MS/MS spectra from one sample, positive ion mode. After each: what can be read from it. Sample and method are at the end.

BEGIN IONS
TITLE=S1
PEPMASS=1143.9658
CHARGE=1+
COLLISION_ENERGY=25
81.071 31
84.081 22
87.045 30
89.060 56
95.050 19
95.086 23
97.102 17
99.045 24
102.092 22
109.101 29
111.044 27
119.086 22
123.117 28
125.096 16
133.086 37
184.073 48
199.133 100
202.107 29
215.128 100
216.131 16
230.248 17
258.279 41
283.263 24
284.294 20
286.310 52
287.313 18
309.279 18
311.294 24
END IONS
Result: By mass alone: 111.044 C6H7O2+, 109.101 C8H13+, 102.092 C5H12NO+, 99.045 C5H7O2+, 97.102 C7H13+, 95.086 C7H11+, 95.050 C6H7O+, 89.060 C4H9O2+, 87.045 C4H7O2+, 84.081 C5H10N+, 81.071 C6H9+.

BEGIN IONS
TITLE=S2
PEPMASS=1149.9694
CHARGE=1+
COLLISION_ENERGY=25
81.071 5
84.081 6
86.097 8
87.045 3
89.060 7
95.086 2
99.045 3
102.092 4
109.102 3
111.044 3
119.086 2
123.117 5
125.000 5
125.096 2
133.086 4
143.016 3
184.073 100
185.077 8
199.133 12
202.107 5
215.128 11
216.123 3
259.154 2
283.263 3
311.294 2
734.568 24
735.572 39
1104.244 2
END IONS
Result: By mass alone: 89.060 C4H9O2+, 86.097 C5H12N+, 84.081 C5H10N+.

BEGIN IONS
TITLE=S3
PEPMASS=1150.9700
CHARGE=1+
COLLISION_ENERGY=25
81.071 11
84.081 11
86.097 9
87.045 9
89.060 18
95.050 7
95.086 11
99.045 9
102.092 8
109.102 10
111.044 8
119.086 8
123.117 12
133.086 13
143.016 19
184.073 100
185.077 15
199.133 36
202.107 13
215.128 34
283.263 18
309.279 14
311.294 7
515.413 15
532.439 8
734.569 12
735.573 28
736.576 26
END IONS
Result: By mass alone: 111.044 C6H7O2+, 109.102 C8H13+, 102.092 C5H12NO+, 99.045 C5H7O2+, 95.086 C7H11+, 95.050 C6H7O+, 89.060 C4H9O2+, 87.045 C4H7O2+, 86.097 C5H12N+, 84.081 C5H10N+, 81.071 C6H9+.

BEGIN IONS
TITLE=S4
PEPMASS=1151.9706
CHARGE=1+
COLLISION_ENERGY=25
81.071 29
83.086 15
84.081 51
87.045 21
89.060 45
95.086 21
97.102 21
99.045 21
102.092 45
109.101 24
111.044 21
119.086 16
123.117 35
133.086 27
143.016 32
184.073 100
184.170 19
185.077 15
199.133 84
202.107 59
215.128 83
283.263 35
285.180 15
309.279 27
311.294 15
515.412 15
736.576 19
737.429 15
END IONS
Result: By mass alone: 109.101 C8H13+, 102.092 C5H12NO+, 99.045 C5H7O2+, 97.102 C7H13+, 95.086 C7H11+, 89.060 C4H9O2+, 87.045 C4H7O2+, 84.081 C5H10N+, 83.086 C6H11+, 81.071 C6H9+.

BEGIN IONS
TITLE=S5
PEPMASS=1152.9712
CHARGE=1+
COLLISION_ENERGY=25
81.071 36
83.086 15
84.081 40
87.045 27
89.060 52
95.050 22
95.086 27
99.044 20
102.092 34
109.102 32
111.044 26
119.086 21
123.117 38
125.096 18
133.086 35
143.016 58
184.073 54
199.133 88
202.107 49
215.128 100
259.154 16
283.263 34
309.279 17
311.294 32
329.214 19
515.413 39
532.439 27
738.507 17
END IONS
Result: By mass alone: 111.044 C6H7O2+, 109.102 C8H13+, 102.092 C5H12NO+, 99.044 C5H7O2+, 95.086 C7H11+, 95.050 C6H7O+, 89.060 C4H9O2+, 87.045 C4H7O2+, 84.081 C5H10N+, 83.086 C6H11+, 81.071 C6H9+.

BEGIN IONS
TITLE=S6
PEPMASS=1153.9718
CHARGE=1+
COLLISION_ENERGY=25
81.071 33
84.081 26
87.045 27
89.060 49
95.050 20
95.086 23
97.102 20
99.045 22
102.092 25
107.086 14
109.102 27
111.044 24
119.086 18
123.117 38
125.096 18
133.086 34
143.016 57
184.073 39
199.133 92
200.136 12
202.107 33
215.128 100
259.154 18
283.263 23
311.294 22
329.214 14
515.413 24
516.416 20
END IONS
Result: By mass alone: 111.044 C6H7O2+, 109.102 C8H13+, 107.086 C8H11+, 102.092 C5H12NO+, 99.045 C5H7O2+, 97.102 C7H13+, 95.086 C7H11+, 95.050 C6H7O+, 89.060 C4H9O2+, 87.045 C4H7O2+, 84.081 C5H10N+, 81.071 C6H9+.

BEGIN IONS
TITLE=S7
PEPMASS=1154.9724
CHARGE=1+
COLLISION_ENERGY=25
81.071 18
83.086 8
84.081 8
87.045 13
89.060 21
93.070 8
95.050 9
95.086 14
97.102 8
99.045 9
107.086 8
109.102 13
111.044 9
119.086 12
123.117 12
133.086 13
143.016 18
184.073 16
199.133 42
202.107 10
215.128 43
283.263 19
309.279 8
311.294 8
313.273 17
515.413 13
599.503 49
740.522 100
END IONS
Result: By mass alone: 111.044 C6H7O2+, 109.102 C8H13+, 107.086 C8H11+, 99.045 C5H7O2+, 97.102 C7H13+, 95.086 C7H11+, 95.050 C6H7O+, 93.070 C7H9+, 89.060 C4H9O2+, 87.045 C4H7O2+, 84.081 C5H10N+, 83.086 C6H11+, 81.071 C6H9+.

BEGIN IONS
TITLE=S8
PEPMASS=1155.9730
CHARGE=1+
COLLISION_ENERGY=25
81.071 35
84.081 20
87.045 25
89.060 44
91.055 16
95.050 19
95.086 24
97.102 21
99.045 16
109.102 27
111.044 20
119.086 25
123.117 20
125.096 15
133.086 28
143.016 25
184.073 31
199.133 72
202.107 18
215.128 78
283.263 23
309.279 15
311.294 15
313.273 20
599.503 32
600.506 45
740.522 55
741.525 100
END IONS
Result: By mass alone: 111.044 C6H7O2+, 109.102 C8H13+, 99.045 C5H7O2+, 97.102 C7H13+, 95.086 C7H11+, 95.050 C6H7O+, 91.055 C7H7+, 89.060 C4H9O2+, 87.045 C4H7O2+, 84.081 C5H10N+, 81.071 C6H9+.

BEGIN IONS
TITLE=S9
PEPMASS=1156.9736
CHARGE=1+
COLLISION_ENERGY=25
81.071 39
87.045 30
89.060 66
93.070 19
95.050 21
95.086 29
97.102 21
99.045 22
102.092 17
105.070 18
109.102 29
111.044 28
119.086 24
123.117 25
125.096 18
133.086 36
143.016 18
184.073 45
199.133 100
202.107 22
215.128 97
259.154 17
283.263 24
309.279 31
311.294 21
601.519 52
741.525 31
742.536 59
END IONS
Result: By mass alone: 111.044 C6H7O2+, 109.102 C8H13+, 105.070 C8H9+, 102.092 C5H12NO+, 99.045 C5H7O2+, 97.102 C7H13+, 95.086 C7H11+, 95.050 C6H7O+, 93.070 C7H9+, 89.060 C4H9O2+, 87.045 C4H7O2+, 81.071 C6H9+.

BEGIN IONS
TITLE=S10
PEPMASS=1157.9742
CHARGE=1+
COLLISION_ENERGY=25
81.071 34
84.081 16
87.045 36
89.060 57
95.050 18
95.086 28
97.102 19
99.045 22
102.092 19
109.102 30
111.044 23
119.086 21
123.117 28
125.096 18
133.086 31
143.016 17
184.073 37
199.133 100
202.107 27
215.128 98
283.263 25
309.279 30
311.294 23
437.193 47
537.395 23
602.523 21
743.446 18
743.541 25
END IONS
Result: By mass alone: 111.044 C6H7O2+, 109.102 C8H13+, 102.092 C5H12NO+, 99.045 C5H7O2+, 97.102 C7H13+, 95.086 C7H11+, 95.050 C6H7O+, 89.060 C4H9O2+, 87.045 C4H7O2+, 84.081 C5H10N+, 81.071 C6H9+.

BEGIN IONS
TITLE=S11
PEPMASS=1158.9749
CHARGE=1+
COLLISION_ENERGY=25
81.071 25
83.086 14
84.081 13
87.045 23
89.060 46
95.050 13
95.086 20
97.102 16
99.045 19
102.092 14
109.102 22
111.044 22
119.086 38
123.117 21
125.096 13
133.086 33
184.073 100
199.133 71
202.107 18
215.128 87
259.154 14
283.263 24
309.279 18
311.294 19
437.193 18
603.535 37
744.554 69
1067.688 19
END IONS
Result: By mass alone: 111.044 C6H7O2+, 109.102 C8H13+, 102.092 C5H12NO+, 99.045 C5H7O2+, 97.102 C7H13+, 95.086 C7H11+, 95.050 C6H7O+, 89.060 C4H9O2+, 87.045 C4H7O2+, 84.081 C5H10N+, 83.086 C6H11+, 81.071 C6H9+.

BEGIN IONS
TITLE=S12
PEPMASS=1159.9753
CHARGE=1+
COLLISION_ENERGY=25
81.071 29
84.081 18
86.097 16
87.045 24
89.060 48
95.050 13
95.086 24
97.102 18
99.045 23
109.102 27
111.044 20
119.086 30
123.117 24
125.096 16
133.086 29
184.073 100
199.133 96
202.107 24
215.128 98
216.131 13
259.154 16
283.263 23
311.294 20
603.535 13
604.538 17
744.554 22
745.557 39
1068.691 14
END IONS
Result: By mass alone: 111.044 C6H7O2+, 109.102 C8H13+, 99.045 C5H7O2+, 97.102 C7H13+, 95.086 C7H11+, 95.050 C6H7O+, 89.060 C4H9O2+, 87.045 C4H7O2+, 86.097 C5H12N+, 84.081 C5H10N+, 81.071 C6H9+.

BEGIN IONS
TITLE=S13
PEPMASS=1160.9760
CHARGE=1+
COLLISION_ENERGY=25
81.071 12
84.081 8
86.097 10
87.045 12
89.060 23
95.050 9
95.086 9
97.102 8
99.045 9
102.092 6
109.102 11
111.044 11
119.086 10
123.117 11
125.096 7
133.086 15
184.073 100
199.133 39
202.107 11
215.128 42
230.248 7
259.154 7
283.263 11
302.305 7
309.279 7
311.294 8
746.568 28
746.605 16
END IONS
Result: By mass alone: 111.044 C6H7O2+, 109.102 C8H13+, 102.092 C5H12NO+, 99.045 C5H7O2+, 97.102 C7H13+, 95.086 C7H11+, 95.050 C6H7O+, 89.060 C4H9O2+, 87.045 C4H7O2+, 86.097 C5H12N+, 84.081 C5H10N+, 81.071 C6H9+.

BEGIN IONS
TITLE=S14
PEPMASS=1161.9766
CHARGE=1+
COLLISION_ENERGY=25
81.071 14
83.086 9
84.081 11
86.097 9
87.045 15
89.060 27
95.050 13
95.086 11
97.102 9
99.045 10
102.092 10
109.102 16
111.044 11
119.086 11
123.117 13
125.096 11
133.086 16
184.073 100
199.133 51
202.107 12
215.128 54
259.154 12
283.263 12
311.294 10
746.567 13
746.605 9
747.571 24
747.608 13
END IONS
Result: By mass alone: 111.044 C6H7O2+, 109.102 C8H13+, 102.092 C5H12NO+, 99.045 C5H7O2+, 97.102 C7H13+, 95.086 C7H11+, 95.050 C6H7O+, 89.060 C4H9O2+, 87.045 C4H7O2+, 86.097 C5H12N+, 84.081 C5H10N+, 83.086 C6H11+, 81.071 C6H9+.

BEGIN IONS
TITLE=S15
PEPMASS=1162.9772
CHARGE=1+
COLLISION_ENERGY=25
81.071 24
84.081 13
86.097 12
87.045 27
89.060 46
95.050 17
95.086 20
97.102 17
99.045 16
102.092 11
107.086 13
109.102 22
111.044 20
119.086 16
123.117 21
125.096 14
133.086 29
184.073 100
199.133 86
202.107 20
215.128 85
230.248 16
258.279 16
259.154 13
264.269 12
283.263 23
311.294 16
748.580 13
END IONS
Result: By mass alone: 111.044 C6H7O2+, 109.102 C8H13+, 107.086 C8H11+, 102.092 C5H12NO+, 99.045 C5H7O2+, 97.102 C7H13+, 95.086 C7H11+, 95.050 C6H7O+, 89.060 C4H9O2+, 87.045 C4H7O2+, 86.097 C5H12N+, 84.081 C5H10N+, 81.071 C6H9+.

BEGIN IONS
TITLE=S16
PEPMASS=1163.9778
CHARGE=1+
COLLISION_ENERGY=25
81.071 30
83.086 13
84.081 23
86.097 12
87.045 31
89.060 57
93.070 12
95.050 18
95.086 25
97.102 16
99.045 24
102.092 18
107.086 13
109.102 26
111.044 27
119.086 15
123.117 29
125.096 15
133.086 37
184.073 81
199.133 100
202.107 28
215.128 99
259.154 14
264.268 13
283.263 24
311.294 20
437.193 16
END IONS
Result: By mass alone: 111.044 C6H7O2+, 109.102 C8H13+, 107.086 C8H11+, 102.092 C5H12NO+, 99.045 C5H7O2+, 97.102 C7H13+, 95.086 C7H11+, 95.050 C6H7O+, 93.070 C7H9+, 89.060 C4H9O2+, 87.045 C4H7O2+, 86.097 C5H12N+, 84.081 C5H10N+, 83.086 C6H11+, 81.071 C6H9+.

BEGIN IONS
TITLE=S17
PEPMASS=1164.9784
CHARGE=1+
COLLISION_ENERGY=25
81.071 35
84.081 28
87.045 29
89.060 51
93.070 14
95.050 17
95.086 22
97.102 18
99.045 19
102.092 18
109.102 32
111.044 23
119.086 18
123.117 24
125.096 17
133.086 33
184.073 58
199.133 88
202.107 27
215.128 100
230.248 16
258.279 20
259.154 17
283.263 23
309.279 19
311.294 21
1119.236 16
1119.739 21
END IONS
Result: By mass alone: 111.044 C6H7O2+, 109.102 C8H13+, 102.092 C5H12NO+, 99.045 C5H7O2+, 97.102 C7H13+, 95.086 C7H11+, 95.050 C6H7O+, 93.070 C7H9+, 89.060 C4H9O2+, 87.045 C4H7O2+, 84.081 C5H10N+, 81.071 C6H9+.

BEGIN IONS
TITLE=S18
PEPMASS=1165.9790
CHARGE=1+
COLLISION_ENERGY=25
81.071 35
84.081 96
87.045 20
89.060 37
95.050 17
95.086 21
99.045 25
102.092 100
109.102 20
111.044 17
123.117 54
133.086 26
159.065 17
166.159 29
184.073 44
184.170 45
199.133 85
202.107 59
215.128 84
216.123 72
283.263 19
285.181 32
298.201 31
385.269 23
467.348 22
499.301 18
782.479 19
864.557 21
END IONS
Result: By mass alone: 111.044 C6H7O2+, 109.102 C8H13+, 102.092 C5H12NO+, 99.045 C5H7O2+, 95.086 C7H11+, 95.050 C6H7O+, 89.060 C4H9O2+, 87.045 C4H7O2+, 84.081 C5H10N+, 81.071 C6H9+.

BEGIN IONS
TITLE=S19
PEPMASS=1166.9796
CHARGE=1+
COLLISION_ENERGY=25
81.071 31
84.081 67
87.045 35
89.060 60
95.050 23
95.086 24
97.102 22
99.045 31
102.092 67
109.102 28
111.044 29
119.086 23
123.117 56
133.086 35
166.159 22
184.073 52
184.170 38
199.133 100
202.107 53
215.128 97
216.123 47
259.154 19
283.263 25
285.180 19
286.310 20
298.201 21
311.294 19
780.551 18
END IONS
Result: By mass alone: 111.044 C6H7O2+, 109.102 C8H13+, 102.092 C5H12NO+, 99.045 C5H7O2+, 97.102 C7H13+, 95.086 C7H11+, 95.050 C6H7O+, 89.060 C4H9O2+, 87.045 C4H7O2+, 84.081 C5H10N+, 81.071 C6H9+.

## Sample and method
Source: Mus musculus
Mass spectrometer: Thermo Q Exactive Plus Orbitrap
Run details: treatment: vehicle (PBS); time: 12 weeks; material: liver; sample source: Liver; chromatography: None (Direct infusion); condition: PBS
Study: Investigation of Hepatic Lipid Alterations Following and Nanoplastic-Ingestion
Repository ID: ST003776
